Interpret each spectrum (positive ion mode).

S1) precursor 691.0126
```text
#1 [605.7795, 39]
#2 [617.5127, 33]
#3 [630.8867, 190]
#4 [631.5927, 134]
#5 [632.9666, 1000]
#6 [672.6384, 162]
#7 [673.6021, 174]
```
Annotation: Likely inorganic or metal-containing ion. A better scan would help confirm this. (p = 0.78). It comes off at 4689 s.

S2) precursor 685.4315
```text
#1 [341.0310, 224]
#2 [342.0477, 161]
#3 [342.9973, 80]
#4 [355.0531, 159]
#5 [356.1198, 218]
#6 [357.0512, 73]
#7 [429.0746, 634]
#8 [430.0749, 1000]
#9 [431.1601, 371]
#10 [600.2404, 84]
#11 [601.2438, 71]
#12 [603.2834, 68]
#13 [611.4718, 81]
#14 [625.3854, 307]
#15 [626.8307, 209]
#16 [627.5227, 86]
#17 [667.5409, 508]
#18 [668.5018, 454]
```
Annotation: Composition C42H63NaO4P+; not identified further. Another ion of the same compound would help confirm this. It comes off at 4654 s.

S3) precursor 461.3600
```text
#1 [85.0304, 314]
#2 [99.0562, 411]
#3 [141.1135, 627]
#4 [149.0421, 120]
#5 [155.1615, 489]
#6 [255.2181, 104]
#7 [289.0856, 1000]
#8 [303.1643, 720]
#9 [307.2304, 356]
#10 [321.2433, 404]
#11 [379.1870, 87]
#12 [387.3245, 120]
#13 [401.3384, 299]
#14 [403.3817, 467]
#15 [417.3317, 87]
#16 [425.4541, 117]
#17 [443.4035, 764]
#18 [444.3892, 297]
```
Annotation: Ion formula probably C29H49O4+. A better scan would help confirm this. Some main peaks are unassigned, so the spectrum may be mixed. It comes off at 4660 s.

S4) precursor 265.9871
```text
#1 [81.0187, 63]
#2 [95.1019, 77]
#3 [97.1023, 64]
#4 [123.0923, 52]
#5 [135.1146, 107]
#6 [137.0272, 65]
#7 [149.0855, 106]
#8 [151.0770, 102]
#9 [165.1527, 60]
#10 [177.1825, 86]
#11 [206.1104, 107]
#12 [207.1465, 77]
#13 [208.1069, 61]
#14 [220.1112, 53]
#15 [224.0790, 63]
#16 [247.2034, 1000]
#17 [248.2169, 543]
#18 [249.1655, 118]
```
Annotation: Likely inorganic or metal-containing ion. A better scan would help confirm this. (p = 0.78). It comes off at 4679 s.

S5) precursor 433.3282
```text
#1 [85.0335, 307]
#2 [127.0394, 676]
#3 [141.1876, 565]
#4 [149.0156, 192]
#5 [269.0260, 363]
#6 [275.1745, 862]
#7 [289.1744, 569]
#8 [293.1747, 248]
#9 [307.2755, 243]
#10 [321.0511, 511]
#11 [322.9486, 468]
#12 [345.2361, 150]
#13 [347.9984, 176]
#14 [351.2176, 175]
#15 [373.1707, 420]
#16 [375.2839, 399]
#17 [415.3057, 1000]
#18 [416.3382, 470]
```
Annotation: Ion formula probably C27H45O4+. Some main peaks are unassigned, so the spectrum may be mixed. It comes off at 4708 s.

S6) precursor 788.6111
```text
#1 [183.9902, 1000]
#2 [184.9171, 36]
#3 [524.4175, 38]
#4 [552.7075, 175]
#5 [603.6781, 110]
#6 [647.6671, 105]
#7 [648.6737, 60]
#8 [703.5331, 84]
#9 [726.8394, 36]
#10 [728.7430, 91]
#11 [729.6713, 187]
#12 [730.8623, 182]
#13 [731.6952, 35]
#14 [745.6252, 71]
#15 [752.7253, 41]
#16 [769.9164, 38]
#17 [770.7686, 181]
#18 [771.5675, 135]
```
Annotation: Ion formula probably C44H87NO8P+. It comes off at 4663 s.

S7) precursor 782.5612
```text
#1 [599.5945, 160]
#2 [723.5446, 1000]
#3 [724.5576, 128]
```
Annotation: Composition C42H82NNaO8P+; not identified further. A better scan would help confirm this. Some main peaks are unassigned, so the spectrum may be mixed. It comes off at 4718 s.

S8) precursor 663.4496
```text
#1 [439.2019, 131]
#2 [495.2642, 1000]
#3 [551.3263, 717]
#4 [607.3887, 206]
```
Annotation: [M+H]+ of C42H63O4P; best candidate, uncertain: Tris(2,4-di-tert-butylphenyl)phosphate, CC(C)(C)c1ccc(OP(=O)(Oc2ccc(C(C)(C)C)cc2C(C)(C)C)Oc2ccc(C(C)(C)C)cc2C(C)(C)C)c(C(C)(C)C)c1. (p = 0.54). It comes off at 4647 s.
Structure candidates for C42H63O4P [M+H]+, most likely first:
- Tris(2,4-di-tert-butylphenyl)phosphate, CC(C)(C)c1ccc(OP(=O)(Oc2ccc(C(C)(C)C)cc2C(C)(C)C)Oc2ccc(C(C)(C)C)cc2C(C)(C)C)c(C(C)(C)C)c1, p=54%
- tris(3,5-ditert-butylphenyl) phosphate, CC(C)(C)c1cc(OP(=O)(Oc2cc(C(C)(C)C)cc(C(C)(C)C)c2)Oc2cc(C(C)(C)C)cc(C(C)(C)C)c2)cc(C(C)(C)C)c1, p=4%
- other, p=42%
Peak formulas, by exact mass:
- 439.2019: C26H32O4P+
- 495.2642: C30H40O4P+
- 551.3263: C34H48O4P+
- 607.3887: C38H56O4P+ (loss of C4H8)

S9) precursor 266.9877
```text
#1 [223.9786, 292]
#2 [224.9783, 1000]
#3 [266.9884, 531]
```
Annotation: Likely inorganic or metal-containing ion. (p = 0.80). It comes off at 4675 s.

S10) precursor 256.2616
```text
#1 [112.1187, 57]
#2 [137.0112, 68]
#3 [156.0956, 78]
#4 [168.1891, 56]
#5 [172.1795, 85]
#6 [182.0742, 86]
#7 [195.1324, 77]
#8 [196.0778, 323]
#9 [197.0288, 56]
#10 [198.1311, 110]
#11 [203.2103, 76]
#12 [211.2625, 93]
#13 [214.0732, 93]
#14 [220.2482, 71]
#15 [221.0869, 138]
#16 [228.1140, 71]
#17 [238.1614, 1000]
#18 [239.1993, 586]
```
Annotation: Ion formula probably C16H34NO+. Some main peaks are unassigned, so the spectrum may be mixed. It comes off at 4661 s.

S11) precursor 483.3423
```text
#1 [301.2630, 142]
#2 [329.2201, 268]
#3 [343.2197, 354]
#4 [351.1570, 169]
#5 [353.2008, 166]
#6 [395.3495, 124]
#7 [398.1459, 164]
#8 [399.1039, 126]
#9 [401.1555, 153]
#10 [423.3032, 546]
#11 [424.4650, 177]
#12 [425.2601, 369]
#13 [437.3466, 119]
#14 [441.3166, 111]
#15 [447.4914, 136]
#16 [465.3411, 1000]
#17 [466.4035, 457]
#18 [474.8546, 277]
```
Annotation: Ion formula probably C29H48NaO4+. Another ion of the same compound would help confirm this. It comes off at 4713 s.

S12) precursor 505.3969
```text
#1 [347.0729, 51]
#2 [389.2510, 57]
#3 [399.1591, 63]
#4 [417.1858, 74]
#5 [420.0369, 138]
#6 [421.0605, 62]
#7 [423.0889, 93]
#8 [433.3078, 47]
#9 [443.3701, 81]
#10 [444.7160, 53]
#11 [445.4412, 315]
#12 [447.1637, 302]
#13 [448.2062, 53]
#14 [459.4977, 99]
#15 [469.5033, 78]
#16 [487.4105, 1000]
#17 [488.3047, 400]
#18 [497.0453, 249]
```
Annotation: Ion formula probably C30H53N2O4+. A better scan would help confirm this. It comes off at 4703 s.

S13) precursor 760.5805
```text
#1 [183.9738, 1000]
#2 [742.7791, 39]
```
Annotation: Ion formula probably C42H83NO8P+. A better scan would help confirm this. Some main peaks are unassigned, so the spectrum may be mixed. It comes off at 4694 s.

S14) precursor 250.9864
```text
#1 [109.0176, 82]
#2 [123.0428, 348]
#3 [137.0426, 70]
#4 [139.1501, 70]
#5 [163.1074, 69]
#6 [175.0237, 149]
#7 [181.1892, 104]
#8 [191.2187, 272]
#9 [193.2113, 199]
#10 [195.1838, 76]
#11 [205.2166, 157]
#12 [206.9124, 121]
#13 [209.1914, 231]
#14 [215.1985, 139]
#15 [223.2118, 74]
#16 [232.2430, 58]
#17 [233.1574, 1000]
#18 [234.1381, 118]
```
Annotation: Likely inorganic or metal-containing ion. A better scan would help confirm this. (p = 0.78). It comes off at 4714 s.

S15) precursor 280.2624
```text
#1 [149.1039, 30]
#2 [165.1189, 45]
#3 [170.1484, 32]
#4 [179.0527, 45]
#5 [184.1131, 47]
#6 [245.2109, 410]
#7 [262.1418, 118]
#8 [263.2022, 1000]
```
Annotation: Composition C18H34NO+; not identified further. A better scan would help confirm this. Some main peaks are unassigned, so the spectrum may be mixed. It comes off at 4699 s.

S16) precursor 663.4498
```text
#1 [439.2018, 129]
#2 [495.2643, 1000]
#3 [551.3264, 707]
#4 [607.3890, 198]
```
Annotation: [M+H]+ of C42H63O4P; best candidate, uncertain: Tris(2,4-di-tert-butylphenyl)phosphate, CC(C)(C)c1ccc(OP(=O)(Oc2ccc(C(C)(C)C)cc2C(C)(C)C)Oc2ccc(C(C)(C)C)cc2C(C)(C)C)c(C(C)(C)C)c1. Likely class: Organic phosphoric acids and derivatives. (p = 0.54). It comes off at 4710 s.
Structure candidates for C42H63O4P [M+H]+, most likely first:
- Tris(2,4-di-tert-butylphenyl)phosphate, CC(C)(C)c1ccc(OP(=O)(Oc2ccc(C(C)(C)C)cc2C(C)(C)C)Oc2ccc(C(C)(C)C)cc2C(C)(C)C)c(C(C)(C)C)c1, p=54%
- tris(3,5-ditert-butylphenyl) phosphate, CC(C)(C)c1cc(OP(=O)(Oc2cc(C(C)(C)C)cc(C(C)(C)C)c2)Oc2cc(C(C)(C)C)cc(C(C)(C)C)c2)cc(C(C)(C)C)c1, p=4%
- other, p=42%
Peak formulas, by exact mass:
- 439.2018: C26H32O4P+
- 495.2643: C30H40O4P+
- 551.3264: C34H48O4P+
- 607.3890: C38H56O4P+ (loss of C4H8)

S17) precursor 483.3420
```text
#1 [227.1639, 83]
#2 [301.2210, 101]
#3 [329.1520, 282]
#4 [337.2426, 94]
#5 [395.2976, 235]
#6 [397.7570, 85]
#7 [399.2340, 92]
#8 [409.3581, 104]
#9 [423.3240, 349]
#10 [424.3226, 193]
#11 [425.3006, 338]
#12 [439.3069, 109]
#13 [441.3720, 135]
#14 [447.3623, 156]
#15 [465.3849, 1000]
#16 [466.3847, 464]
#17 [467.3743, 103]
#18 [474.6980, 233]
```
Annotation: Ion formula probably C29H48NaO4+. Another ion of the same compound would help confirm this. It comes off at 4645 s.

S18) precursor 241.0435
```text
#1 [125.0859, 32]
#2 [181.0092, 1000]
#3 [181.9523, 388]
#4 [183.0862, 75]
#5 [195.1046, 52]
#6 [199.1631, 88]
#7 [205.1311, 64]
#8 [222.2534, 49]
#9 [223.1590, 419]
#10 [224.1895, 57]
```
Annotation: Likely inorganic or metal-containing ion. A better scan would help confirm this. (p = 0.78). It comes off at 4688 s.

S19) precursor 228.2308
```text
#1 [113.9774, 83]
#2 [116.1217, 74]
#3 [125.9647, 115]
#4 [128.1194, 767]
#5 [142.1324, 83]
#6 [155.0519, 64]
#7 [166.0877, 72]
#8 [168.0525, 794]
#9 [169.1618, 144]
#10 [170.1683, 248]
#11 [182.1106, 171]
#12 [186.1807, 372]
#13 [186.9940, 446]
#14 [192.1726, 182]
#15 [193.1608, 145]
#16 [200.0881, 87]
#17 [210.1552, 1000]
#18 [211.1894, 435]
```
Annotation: Ion formula probably C14H30NO+. Some main peaks are unassigned, so the spectrum may be mixed. It comes off at 4668 s.

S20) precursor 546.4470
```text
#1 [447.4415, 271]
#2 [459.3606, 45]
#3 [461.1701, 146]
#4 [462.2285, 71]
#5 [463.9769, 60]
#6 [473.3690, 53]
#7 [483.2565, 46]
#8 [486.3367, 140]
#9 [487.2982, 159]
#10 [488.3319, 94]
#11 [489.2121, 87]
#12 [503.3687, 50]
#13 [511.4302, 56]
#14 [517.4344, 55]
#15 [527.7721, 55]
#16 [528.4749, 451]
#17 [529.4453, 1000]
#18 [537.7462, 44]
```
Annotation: Ion formula probably C34H60NO4+. A better scan would help confirm this. (p = 0.77). It comes off at 4690 s.
Peak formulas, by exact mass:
- 529.4453: C34H59NO3+•

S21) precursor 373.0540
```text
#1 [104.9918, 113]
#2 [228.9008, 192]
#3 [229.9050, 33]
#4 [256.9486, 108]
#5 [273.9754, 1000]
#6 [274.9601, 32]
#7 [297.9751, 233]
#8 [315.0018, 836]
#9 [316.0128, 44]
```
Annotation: Likely inorganic or metal-containing ion. (p = 0.80). It comes off at 4718 s.

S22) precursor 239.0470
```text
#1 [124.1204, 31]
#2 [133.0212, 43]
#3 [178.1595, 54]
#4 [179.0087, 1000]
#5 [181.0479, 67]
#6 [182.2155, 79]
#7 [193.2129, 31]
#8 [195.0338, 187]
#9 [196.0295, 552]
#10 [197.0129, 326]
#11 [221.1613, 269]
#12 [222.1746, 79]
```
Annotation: Likely inorganic or metal-containing ion. A better scan would help confirm this. (p = 0.78). It comes off at 4715 s.

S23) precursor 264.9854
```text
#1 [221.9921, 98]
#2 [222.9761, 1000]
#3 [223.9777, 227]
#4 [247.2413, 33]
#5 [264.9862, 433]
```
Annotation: Precursor loses C2H2O to 222.9761. Ranked ion formulas (unconfirmed): C4H11O9P2+ (score 0.10, explains 30%). It comes off at 4679 s.

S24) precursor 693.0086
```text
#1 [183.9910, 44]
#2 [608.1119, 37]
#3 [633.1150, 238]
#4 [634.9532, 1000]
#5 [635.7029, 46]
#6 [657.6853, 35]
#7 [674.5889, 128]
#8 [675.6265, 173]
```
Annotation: Likely inorganic or metal-containing ion. A better scan would help confirm this. (p = 0.78). It comes off at 4698 s.

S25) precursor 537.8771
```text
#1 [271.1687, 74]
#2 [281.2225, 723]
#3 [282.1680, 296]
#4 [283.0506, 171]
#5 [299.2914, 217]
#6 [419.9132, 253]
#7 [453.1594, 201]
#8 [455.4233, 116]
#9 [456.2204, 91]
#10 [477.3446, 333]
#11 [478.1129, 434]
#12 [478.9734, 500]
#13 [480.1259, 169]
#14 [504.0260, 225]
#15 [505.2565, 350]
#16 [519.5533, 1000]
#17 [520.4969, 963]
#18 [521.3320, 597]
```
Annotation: Likely inorganic or metal-containing ion. A better scan would help confirm this. (p = 0.78). It comes off at 4669 s.

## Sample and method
Organism or sample type: Homo sapiens
Instrument: LTQ Orbitrap Velos
Preparation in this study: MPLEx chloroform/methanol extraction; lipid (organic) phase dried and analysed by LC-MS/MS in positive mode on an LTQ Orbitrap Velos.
This injection: time: 3 hours; treatment: MERS-CoV delta16 mutant infection; material: Calu-3 2B4 cells; method: lipidomics, positive mode
Data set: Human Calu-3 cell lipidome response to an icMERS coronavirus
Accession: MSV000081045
